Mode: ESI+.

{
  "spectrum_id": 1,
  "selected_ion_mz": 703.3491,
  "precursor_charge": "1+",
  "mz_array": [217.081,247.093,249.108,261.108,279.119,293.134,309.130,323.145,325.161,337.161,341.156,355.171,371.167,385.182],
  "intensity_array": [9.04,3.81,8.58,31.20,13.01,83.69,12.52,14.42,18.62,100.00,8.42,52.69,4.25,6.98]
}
Formula candidates: C40H46F3N4O4+ (100% of fragment height). The first would be C40H45F3N4O4 as [M+H]+. If C40H46F3N4O4+: fragment formulas: 261.108 C8H16F3N2O4+, 249.108 C18H14F+, 217.081 C6H12F3N2O3+. Observed at 3.5 min.

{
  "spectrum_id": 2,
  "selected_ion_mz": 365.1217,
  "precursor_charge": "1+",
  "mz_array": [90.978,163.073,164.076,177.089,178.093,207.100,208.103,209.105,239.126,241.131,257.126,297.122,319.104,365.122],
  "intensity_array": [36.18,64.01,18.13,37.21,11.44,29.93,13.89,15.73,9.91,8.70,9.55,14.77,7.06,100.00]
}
Ion formula probably C16H22NaO8+. Observed at 3.5 min.

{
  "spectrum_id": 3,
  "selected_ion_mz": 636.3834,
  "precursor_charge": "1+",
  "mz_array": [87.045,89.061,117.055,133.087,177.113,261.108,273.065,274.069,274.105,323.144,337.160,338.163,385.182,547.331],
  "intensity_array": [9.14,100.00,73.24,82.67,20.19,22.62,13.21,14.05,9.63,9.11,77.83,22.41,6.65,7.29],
  "ann": ["C4H7O2+","C4H9O2+","C5H9O3+","C6H13O3+","C8H17O4+","","C14H11NO5+•","C11H14O8+•","","C24H19O+","C25H21O+","","",""]
}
[M+NH4]+ of C27H54O15; best candidate, uncertain: O=C(O)CCOCCOCCOCCOCCOCCOCCOCCOCCOCCOCCOCCOCCO. Confidence 0.52. Observed at 3.6 min.
Ranked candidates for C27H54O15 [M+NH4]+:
O=C(O)CCOCCOCCOCCOCCOCCOCCOCCOCCOCCOCCOCCOCCO, p=0.52
something else, p=0.48

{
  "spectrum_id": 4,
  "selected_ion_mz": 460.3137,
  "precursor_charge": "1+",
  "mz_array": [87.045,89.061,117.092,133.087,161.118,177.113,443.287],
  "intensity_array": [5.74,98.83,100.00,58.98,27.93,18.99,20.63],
  "ann": ["C4H7O2+","C4H9O2+","C6H13O2+","C6H13O3+","C8H17O3+","C8H17O4+","C20H43O10+ (NH3 lost)"]
}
Likely PEG-10EO, CCOCCOCCOCCOCCOCCOCCOCCOCCOCCO (C20H42O10, [M+NH4]+). Class: Organooxygen compounds. Confidence 0.73. Observed at 3.6 min.
Ranked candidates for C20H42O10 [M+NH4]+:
PEG-10EO, CCOCCOCCOCCOCCOCCOCCOCCOCCOCCO, p=0.73
something else, p=0.27

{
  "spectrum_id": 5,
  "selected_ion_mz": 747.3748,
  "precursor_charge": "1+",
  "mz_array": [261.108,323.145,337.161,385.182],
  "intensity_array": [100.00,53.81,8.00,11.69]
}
Ion formula probably C26H52N12NaO12+. Confidence 0.81. Observed at 3.6 min.
Ranked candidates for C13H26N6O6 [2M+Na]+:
COCN(CO)c1nc(N(CO)COC)nc(N(COC)COC)n1, p=0.30
COCN(COC)c1nc(N(CO)CO)nc(N(COC)COC)n1, p=0.17
something else, p=0.53

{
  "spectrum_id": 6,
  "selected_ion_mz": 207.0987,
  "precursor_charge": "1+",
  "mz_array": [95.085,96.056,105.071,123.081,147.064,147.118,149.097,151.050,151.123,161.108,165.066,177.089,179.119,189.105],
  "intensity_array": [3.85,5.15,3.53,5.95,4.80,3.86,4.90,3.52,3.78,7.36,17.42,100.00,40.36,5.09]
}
Losses from the precursor: CH2O to 177.089. Fragments with one fitting formula: 161.108 C10H13N2+, 123.081 C8H11O+, 96.056 C4H6N3+. Observed at 3.6 min.

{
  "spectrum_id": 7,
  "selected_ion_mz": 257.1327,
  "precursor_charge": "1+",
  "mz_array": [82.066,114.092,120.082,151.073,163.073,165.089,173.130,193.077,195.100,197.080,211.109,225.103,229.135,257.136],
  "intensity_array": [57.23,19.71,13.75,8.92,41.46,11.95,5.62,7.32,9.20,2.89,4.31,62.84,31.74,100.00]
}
Fragments with one fitting formula: 173.130 C8H17N2O2+, 120.082 C8H10N+, 114.092 C6H12NO+, 82.066 C5H8N+. Observed at 3.6 min.

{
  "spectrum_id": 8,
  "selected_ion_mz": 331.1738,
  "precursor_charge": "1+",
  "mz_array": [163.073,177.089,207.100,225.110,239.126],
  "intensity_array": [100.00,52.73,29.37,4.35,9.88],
  "ann": ["","","C7H15N2O5+","C8H13N6O2+","C9H15N6O2+ (C3H8O3 lost)"]
}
Ion formula probably C12H23N6O5+. Confidence 0.78. Observed at 3.7 min.
Ranked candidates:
COCN(COC)c1nc(NC=O)nc(N(COC)COC)n1 as [M+H]+, p=0.08
COCN(CO)c1nc(N(CO)COC)nc(N(CO)COC)n1 as [M+H-H2O]+, p=0.06
COCN(CO)c1nc(N(CO)CO)nc(N(COC)COC)n1 as [M+H-H2O]+, p=0.03
something else, p=0.83

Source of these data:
Sample origin: Epicoccum nigrum
Acquired on: Q Exactive
Preparation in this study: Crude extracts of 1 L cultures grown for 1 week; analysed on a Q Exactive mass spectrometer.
Study design: Crude extracts of fungal and bacterial strains isolated from citrus trees under high citrus greening (HLB) pressure were profiled by LC-MS. All strains inhibited Liberibacter crescens in vitro. The design has no replicated comparison groups.
Sample metadata: material: crude extract of culture; setting: dark; time: 1 week; strain: cf0051
Dataset: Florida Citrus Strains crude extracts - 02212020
